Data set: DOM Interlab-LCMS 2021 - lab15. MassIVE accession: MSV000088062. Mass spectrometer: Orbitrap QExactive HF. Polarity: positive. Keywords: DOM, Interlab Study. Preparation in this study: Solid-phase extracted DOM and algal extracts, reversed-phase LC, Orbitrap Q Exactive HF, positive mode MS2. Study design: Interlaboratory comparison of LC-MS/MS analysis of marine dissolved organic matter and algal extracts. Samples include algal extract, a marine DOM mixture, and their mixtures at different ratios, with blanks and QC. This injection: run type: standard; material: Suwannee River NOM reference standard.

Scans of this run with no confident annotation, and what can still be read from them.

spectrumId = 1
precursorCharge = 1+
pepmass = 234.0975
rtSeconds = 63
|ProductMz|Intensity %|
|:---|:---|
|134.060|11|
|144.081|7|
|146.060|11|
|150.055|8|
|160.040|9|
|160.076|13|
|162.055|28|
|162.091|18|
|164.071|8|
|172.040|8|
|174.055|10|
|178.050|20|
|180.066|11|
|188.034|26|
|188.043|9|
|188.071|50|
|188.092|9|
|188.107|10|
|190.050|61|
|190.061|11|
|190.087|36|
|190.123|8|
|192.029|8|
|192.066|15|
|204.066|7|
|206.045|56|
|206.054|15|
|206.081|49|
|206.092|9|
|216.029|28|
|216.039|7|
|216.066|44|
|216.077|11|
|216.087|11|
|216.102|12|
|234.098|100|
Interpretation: Neutral losses: H2O to 216.087, 3 H2O to 180.066. Formula: undetermined. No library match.

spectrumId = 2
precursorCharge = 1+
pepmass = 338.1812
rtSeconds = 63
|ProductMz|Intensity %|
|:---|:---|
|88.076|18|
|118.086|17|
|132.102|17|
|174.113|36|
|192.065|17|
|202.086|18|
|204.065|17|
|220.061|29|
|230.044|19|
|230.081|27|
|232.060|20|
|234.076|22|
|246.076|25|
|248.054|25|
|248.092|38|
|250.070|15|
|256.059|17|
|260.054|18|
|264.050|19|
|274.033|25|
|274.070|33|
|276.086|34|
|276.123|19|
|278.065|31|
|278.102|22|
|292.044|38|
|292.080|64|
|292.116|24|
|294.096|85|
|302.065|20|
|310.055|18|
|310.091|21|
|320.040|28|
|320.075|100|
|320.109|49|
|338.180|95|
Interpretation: The ion is C14H28NO8+. This scan alone may not settle the call.

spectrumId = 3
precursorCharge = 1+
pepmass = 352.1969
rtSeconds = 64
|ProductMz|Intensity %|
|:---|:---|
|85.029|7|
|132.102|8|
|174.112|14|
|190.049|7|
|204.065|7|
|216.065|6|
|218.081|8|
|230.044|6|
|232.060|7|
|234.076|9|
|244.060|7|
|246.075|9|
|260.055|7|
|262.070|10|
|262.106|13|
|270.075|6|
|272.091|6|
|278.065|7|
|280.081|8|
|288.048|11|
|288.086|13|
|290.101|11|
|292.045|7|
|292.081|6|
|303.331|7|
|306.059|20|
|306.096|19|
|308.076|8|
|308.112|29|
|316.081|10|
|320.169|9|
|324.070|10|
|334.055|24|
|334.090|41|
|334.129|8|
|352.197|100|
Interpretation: The ion is C15H30NO8+. This scan alone may not settle the call.

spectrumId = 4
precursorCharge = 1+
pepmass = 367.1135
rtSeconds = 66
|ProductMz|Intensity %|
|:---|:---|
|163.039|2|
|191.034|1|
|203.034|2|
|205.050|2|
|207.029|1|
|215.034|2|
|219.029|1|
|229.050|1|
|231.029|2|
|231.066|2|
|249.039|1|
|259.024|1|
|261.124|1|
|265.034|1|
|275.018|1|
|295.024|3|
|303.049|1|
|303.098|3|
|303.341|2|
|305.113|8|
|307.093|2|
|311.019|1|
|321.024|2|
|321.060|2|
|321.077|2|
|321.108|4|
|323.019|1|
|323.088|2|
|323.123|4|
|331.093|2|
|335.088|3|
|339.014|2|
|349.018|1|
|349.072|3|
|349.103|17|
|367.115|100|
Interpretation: Neutral losses: CH4O to 335.088, 2 H2O to 331.093, CH2O2 to 321.108, CH2O2 + H2O to 303.098. Tentative formulas, best first: C17H20FN2O4S+ (74% of fragment height). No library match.

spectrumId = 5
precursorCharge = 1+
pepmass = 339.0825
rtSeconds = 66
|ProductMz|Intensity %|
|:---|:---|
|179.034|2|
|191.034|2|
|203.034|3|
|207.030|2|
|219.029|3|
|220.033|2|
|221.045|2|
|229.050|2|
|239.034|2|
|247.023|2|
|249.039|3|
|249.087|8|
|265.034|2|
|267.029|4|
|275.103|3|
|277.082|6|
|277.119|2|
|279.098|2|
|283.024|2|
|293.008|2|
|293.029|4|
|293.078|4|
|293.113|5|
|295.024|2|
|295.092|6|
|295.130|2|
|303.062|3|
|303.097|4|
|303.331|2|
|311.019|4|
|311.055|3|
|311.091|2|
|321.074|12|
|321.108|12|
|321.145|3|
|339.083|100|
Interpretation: Tentative composition C14H15N2O8+.

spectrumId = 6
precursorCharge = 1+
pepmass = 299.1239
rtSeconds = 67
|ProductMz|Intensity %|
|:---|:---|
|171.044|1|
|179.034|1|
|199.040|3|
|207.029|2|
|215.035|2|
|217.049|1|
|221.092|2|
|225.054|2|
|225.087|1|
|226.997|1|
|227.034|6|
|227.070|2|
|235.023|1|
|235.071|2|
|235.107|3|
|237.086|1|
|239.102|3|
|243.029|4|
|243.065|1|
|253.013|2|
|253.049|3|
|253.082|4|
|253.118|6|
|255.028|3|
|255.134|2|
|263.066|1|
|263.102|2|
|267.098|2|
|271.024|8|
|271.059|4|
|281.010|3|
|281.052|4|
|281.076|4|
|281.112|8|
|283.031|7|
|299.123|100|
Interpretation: Tentative composition C13H19N2O6+. Another ion of the same compound would help confirm this.

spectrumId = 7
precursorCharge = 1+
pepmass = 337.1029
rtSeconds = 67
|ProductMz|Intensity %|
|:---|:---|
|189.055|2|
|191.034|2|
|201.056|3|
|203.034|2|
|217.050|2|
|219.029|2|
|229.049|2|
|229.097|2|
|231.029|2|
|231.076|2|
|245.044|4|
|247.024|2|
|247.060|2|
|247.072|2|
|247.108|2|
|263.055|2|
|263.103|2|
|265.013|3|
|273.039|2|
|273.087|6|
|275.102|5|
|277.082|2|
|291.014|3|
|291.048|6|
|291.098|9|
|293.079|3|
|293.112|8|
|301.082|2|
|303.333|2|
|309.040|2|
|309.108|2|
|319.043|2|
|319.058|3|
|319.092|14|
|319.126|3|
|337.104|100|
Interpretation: The ion is C15H17N2O7+. Another ion of the same compound would help confirm this.

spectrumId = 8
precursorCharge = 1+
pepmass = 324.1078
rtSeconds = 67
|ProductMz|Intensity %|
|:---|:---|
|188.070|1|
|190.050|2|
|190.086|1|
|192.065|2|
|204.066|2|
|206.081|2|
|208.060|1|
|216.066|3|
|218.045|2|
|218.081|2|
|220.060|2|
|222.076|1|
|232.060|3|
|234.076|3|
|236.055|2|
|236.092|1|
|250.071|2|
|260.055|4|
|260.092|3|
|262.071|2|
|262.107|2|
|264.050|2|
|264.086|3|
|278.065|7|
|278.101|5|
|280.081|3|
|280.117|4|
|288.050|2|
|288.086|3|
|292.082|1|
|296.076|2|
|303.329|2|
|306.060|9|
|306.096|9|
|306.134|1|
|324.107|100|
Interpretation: Neutral losses: CH4O to 292.082, CH2O2 + H2O to 260.092, C5H8O4 to 192.065. Formula: undetermined. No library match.
